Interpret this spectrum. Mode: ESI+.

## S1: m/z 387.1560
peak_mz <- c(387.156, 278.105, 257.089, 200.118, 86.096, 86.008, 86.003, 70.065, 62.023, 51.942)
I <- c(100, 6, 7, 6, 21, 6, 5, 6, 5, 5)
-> Fragments with one fitting formula: 86.096 C5H12N+, 70.065 C4H8N+. Commonly read as 86.096 (leucine or isoleucine immonium), 70.065 (proline immonium), though other structures fit. RT = 146 s

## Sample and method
Organism: Rattus
Mass spectrometer: Q Exactive
Preparation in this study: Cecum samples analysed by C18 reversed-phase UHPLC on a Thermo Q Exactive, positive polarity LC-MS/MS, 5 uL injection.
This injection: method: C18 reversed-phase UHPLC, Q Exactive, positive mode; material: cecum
Project: SEED - Rat Cecum
Tags: SEED, CMI, rat, cecum
Repository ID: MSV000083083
